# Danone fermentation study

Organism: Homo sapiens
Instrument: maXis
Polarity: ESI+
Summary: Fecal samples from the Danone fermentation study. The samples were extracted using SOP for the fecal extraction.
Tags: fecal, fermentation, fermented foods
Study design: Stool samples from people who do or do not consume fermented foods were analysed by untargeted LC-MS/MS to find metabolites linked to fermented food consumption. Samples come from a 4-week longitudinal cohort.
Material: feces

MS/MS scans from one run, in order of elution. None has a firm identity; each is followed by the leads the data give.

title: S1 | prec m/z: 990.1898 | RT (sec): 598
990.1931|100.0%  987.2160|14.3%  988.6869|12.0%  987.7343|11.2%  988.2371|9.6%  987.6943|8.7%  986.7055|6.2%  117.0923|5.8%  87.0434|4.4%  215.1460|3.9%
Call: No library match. No formula scored well. Low-mass fragments fit 87.0434 C4H7O2+.

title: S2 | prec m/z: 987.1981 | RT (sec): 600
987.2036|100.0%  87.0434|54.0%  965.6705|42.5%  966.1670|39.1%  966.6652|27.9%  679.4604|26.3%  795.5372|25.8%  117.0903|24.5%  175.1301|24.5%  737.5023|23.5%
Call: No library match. No formula scored well. Low-mass fragments fit 117.0903 C6H13O2+, 87.0434 C4H7O2+.

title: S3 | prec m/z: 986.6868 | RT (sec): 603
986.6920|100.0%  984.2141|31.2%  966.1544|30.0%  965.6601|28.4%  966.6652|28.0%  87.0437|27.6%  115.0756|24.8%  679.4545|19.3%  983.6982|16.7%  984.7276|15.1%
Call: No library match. No formula scored well. Low-mass fragments fit 87.0437 C4H7O2+.

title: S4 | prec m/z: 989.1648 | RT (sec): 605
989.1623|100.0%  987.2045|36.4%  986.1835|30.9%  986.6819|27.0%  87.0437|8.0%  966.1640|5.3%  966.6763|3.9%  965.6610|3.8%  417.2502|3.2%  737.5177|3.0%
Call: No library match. No formula scored well. Low-mass fragments fit 87.0437 C4H7O2+.

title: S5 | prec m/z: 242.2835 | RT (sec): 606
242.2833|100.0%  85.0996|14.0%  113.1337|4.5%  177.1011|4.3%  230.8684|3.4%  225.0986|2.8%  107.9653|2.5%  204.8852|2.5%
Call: Tentative composition C16H36N+. A better scan would help confirm this.

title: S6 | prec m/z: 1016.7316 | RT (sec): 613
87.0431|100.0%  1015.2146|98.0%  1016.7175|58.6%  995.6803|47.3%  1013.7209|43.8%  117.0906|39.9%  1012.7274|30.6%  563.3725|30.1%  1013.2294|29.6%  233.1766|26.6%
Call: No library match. No formula scored well. Low-mass fragments fit 117.0906 C6H13O2+, 87.0431 C4H7O2+.

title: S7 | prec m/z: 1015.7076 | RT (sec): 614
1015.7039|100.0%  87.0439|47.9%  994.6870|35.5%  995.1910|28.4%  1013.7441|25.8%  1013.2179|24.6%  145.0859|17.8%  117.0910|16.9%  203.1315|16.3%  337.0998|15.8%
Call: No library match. No formula scored well. Low-mass fragments fit 145.0859 C7H13O3+, 117.0910 C6H13O2+, 87.0439 C4H7O2+.

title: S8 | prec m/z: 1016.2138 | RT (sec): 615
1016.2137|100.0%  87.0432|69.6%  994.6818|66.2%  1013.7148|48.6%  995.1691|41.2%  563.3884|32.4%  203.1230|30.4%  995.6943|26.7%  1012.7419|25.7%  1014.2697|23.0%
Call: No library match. No formula scored well. Low-mass fragments fit 87.0432 C4H7O2+.

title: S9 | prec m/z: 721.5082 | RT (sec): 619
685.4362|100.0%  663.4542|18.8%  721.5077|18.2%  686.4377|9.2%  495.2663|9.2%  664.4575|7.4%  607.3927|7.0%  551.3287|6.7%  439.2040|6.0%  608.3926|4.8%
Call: Tentative composition C44H70N2O4P+. This ion alone may not settle the call. Some main peaks are unassigned, so the spectrum may be mixed.

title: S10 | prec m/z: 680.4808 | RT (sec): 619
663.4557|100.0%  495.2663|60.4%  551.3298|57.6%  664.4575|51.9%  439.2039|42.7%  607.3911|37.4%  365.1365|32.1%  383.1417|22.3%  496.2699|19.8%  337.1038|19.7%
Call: Tentative composition C42H67NO4P+.

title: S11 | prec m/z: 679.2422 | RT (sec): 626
365.1335|100.0%  337.1038|50.8%  677.4089|27.1%  366.1410|18.4%  663.4534|10.0%  607.3857|8.3%  495.2601|7.3%[C28H31N8O+ loss of C7H4O4S]  367.1380|5.9%  338.1071|5.5%  664.4464|5.4%
Call: Tentative composition C35H35N8O5S+. A better scan would help confirm this.
Candidates for C35H34N8O5S [M+H]+, with the chance of each: [C-]#[N+]C(=Cc1cc2c(s1)-c1ccc(N(C)CCOC(=O)NCc3ccc(COc4nc(N)nc5nc[nH]c45)cc3)cc1C2(C)C)C(=O)OC 13%; COC(=O)C(C#N)=Cc1cc2c(s1)-c1ccc(N(C)CCOC(=O)NCc3ccc(COc4nc(N)nc5nc[nH]c45)cc3)cc1C2(C)C 8%; none of these 79%

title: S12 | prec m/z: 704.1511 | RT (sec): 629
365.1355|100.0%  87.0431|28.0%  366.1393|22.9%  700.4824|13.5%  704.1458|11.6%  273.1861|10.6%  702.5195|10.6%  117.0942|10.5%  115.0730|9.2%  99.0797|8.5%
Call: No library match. No formula scored well. Low-mass fragments fit 99.0797 C6H11O+, 87.0431 C4H7O2+.

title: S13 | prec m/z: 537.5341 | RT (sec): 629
282.2788|100.0%[C18H36NO+]  537.5336|46.7%[precursor]  299.3050|20.7%[C18H39N2O+]  283.2822|18.7%  281.2941|16.8%[C18H37N2+]  300.3100|4.2%  254.2462|3.1%
Call: Tentatively N-[2-(hexadecanoylamino)ethyl]hexadecanamide, CCCCCCCCCCCCCCCC(=O)NCCNC(=O)CCCCCCCCCCCCCCC or a related isomer (C34H68N2O2, [M+H]+). Class: Fatty Acyls.
Candidates for C34H68N2O2 [M+H]+, with the chance of each: N-[2-(hexadecanoylamino)ethyl]hexadecanamide, CCCCCCCCCCCCCCCC(=O)NCCNC(=O)CCCCCCCCCCCCCCC 68%; none of these 32%

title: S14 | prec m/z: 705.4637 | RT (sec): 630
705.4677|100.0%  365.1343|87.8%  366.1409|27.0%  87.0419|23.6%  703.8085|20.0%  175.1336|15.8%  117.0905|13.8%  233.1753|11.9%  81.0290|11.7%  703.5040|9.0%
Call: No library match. No formula scored well. Low-mass fragments fit 117.0905 C6H13O2+.

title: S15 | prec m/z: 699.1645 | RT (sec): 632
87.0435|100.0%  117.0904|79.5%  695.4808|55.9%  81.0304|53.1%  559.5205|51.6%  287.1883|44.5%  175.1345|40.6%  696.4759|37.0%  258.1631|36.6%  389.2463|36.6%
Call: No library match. No formula scored well. Low-mass fragments fit 117.0904 C6H13O2+, 87.0435 C4H7O2+.

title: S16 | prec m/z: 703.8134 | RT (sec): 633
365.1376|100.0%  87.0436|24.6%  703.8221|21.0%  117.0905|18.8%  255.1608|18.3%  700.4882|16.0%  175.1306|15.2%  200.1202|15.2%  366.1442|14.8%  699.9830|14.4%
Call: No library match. No formula scored well. Low-mass fragments fit 117.0905 C6H13O2+, 87.0436 C4H7O2+.

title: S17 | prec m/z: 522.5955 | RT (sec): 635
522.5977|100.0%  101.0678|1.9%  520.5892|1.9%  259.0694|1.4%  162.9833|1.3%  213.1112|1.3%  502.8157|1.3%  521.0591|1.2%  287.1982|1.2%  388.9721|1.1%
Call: Tentative composition C36H76N+. A better scan would help confirm this.

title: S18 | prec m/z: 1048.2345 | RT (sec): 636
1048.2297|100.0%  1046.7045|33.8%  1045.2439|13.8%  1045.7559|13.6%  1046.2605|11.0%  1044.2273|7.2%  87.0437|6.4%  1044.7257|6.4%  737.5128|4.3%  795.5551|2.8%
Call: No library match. No formula scored well. Low-mass fragments fit 87.0437 C4H7O2+.

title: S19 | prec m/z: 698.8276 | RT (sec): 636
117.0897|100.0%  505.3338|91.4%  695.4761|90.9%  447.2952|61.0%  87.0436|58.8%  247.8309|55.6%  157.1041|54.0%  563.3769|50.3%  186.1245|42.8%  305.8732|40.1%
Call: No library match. No formula scored well. Low-mass fragments fit 87.0436 C4H7O2+.

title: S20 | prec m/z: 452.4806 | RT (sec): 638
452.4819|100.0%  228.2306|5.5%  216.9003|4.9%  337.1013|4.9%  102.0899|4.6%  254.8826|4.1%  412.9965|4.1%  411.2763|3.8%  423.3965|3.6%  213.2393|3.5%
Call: Tentative composition C30H62NO+. A better scan would help confirm this.

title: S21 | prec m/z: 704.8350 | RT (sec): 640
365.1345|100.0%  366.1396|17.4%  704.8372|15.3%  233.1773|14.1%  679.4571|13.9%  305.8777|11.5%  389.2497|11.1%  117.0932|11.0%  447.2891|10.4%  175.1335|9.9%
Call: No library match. No formula scored well.

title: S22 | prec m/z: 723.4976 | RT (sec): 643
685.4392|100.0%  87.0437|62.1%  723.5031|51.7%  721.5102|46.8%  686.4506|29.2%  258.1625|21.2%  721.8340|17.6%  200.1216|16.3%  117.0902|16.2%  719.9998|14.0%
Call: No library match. No formula scored well. Low-mass fragments fit 117.0902 C6H13O2+, 87.0437 C4H7O2+.

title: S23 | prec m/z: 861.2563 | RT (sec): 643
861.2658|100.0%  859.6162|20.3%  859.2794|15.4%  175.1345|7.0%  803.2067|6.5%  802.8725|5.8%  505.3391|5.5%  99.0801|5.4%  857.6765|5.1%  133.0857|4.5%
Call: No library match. No formula scored well. Low-mass fragments fit 133.0857 C6H13O3+, 99.0801 C6H11O+. Commonly read as 133.0857 (polyethylene glycol unit), though other structures fit.

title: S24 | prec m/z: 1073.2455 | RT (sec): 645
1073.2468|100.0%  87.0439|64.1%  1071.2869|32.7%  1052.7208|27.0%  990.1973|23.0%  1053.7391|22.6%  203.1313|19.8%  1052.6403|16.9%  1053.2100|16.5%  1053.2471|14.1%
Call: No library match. No formula scored well. Low-mass fragments fit 87.0439 C4H7O2+.

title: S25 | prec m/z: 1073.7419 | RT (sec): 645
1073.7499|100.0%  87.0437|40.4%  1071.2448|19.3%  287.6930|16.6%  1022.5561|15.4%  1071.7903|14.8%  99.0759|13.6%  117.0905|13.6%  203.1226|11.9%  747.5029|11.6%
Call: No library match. No formula scored well. Low-mass fragments fit 117.0905 C6H13O2+, 87.0437 C4H7O2+.

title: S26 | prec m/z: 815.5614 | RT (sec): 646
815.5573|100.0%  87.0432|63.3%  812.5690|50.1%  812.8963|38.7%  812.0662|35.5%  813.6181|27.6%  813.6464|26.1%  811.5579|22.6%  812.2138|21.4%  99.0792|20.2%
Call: Tentative composition C42H82NNaO10P+. The selected precursor is its M+1 isotope peak.

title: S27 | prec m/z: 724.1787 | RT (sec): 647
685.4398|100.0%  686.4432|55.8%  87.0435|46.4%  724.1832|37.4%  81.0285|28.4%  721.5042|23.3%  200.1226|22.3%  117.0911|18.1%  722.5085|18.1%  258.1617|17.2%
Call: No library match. No formula scored well. Low-mass fragments fit 117.0911 C6H13O2+, 87.0435 C4H7O2+.

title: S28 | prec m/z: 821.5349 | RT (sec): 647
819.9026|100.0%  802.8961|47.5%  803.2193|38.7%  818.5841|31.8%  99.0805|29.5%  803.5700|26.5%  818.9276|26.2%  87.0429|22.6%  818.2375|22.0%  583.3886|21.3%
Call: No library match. No formula scored well. Low-mass fragments fit 99.0805 C6H11O+.

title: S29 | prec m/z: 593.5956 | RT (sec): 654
310.3101|100.0%[C20H40NO+]  593.5961|93.9%[precursor]  311.3126|26.4%  327.3345|23.7%[C20H43N2O+]  309.3285|10.6%  328.3426|9.9%  591.3709|8.7%  590.4035|6.9%  590.7272|6.8%  591.0683|6.1%
Call: Tentatively CCCCCCCCCCCCCCCCCC(=O)NCCNC(=O)CCCCCCCCCCCCCCCCC or a related isomer (C38H76N2O2, [M+H]+). A better scan would help confirm this.
Candidates for C38H76N2O2 [M+H]+, with the chance of each: CCCCCCCCCCCCCCCCCC(=O)NCCNC(=O)CCCCCCCCCCCCCCCCC 61%; CC(C)CCCCCCCCCCCCCCC(=O)NCCNC(=O)CCCCCCCCCCCCCCC(C)C 4%; none of these 35%

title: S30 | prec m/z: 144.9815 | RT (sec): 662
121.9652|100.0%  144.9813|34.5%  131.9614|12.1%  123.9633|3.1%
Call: Reads as inorganic or metal-containing ion.

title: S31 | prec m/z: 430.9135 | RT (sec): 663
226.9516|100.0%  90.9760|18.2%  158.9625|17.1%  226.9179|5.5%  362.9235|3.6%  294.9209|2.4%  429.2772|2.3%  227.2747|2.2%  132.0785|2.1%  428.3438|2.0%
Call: Reads as inorganic or metal-containing ion.

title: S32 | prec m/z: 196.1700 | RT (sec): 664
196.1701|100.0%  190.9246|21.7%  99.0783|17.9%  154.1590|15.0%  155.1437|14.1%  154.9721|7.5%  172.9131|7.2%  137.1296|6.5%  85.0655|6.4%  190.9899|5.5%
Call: Composition C12H22NO+; not identified further. A better scan would help confirm this.

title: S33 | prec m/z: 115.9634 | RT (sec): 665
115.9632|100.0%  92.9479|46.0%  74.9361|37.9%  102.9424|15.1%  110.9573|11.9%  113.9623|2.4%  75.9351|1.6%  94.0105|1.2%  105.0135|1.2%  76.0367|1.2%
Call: Reads as inorganic or metal-containing ion.

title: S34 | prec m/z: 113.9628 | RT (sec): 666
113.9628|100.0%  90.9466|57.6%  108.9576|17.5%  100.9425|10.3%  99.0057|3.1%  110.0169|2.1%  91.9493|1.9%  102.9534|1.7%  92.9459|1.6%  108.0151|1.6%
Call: Reads as inorganic or metal-containing ion.
